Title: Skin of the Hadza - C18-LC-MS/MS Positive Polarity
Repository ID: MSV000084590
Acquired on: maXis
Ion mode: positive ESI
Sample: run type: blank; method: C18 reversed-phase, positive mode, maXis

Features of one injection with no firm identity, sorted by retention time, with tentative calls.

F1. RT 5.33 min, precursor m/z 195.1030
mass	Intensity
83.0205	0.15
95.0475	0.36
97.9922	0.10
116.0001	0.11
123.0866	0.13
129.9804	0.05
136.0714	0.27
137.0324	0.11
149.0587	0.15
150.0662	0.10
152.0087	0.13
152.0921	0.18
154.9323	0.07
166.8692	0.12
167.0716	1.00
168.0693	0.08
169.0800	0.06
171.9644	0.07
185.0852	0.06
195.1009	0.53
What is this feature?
Ion C11H15O3+, likely [M+H]+ of C11H14O3; structure open.

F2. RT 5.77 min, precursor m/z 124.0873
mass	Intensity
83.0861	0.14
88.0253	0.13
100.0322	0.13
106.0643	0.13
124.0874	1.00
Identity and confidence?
Ion formula probably C6H10N3+.

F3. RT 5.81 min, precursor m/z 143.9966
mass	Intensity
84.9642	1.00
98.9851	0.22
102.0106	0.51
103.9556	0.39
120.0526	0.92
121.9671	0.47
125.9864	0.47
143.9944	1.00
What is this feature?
Reads as inorganic or metal-containing ion. This scan alone may not settle the call. (p = 0.54)

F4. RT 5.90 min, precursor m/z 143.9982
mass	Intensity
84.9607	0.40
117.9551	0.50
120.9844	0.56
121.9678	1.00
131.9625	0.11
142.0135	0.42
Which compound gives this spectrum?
Reads as inorganic or metal-containing ion. This scan alone may not settle the call. (p = 0.60)

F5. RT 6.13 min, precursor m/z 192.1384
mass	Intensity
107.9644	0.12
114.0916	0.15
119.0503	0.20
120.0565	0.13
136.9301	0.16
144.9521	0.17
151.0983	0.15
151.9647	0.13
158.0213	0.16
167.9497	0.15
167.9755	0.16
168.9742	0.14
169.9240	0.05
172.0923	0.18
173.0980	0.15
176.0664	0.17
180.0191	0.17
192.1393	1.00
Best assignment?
Ion C12H18NO+, likely [M+H]+ of C12H17NO; structure open.

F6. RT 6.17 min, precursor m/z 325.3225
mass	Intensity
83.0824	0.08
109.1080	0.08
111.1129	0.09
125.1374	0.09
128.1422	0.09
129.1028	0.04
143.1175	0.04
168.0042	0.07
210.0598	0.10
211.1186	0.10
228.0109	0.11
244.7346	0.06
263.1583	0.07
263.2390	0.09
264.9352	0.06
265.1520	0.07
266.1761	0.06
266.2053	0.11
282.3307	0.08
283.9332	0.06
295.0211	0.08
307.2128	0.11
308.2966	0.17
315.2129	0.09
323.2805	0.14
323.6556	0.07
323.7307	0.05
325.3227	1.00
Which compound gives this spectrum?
Ion formula probably C20H41N2O+.

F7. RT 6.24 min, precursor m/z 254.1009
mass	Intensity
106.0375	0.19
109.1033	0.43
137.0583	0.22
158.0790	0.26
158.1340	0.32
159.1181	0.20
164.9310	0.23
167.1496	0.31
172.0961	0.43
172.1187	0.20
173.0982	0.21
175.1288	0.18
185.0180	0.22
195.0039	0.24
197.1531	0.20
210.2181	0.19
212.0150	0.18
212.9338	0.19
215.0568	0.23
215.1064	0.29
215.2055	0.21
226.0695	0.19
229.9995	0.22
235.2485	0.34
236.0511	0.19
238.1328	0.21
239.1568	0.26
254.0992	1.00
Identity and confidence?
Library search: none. No confident formula. Mass differences fit C2H4 to 226.0695. By mass alone: 172.1187 C6H14N5O+.

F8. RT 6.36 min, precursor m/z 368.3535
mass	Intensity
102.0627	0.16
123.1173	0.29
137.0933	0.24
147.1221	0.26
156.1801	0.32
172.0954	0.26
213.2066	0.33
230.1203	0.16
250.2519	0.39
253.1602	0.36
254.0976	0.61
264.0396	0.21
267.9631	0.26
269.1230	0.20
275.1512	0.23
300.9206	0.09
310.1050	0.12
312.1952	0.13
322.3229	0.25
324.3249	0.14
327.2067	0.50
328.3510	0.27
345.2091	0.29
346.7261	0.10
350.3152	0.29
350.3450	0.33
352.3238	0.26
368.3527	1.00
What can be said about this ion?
Ion formula probably C23H46NO2+.

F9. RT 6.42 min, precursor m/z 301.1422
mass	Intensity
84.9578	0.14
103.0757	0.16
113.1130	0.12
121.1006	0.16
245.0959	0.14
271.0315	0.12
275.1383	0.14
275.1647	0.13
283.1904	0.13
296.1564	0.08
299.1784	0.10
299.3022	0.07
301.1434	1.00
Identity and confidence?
Composition C16H22NaO4+; not identified further. This ion alone may not settle the call.

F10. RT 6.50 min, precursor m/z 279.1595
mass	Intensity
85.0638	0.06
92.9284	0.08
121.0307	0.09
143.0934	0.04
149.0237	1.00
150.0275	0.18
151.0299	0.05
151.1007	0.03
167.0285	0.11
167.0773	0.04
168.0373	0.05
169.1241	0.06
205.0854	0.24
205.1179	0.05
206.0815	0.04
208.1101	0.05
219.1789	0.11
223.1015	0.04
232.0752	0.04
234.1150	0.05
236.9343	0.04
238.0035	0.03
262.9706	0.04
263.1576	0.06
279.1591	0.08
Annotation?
Ion C16H23O4+, likely [M+H]+ of C16H22O4; structure open. Likely class: Benzene and substituted derivatives. This scan alone may not settle the call. (p = 0.93).
Annotated peaks: 85.0638 C5H9O+ (C11H14O3 lost); 149.0237 C8H5O3+ (C8H18O lost); 169.1241 C10H17O2+ (C6H6O2 lost); 205.0854 C12H13O3+ (C4H10O lost); 279.1591 C16H23O4+ precursor

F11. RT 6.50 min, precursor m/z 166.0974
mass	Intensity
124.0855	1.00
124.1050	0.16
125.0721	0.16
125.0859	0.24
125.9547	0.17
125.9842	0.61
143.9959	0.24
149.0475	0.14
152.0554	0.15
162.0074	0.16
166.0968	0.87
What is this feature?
Ion formula probably C8H12N3O+. This scan alone may not settle the call.

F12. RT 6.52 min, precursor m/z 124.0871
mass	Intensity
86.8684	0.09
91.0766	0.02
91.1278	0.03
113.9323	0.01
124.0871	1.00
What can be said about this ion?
Ion C6H10N3+, likely [M+H]+ of C6H9N3; structure open.

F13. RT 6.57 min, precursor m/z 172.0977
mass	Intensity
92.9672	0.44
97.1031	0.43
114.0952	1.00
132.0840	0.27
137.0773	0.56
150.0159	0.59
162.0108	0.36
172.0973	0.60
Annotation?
Ion formula probably C8H14NO3+. This scan alone may not settle the call. Some main peaks are unassigned, so the spectrum may be mixed.

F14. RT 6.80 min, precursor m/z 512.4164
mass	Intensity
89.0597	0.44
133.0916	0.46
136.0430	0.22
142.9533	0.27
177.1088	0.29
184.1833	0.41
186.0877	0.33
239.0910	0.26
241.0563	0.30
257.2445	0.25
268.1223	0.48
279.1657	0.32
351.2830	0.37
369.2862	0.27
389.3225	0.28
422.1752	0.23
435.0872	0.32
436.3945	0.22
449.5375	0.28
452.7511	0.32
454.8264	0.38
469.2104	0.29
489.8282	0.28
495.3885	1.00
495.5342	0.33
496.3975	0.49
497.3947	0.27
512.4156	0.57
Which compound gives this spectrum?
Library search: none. No confident formula. Mass differences fit NH3 to 495.3885. By mass alone: 89.0597 C4H9O2+.

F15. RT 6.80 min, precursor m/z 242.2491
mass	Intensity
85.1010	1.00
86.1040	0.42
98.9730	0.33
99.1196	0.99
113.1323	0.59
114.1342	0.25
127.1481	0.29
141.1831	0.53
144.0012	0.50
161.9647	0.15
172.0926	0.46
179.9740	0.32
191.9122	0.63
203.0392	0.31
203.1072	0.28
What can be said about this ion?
Ion formula probably C15H32NO+. Some main peaks are unassigned, so the spectrum may be mixed.
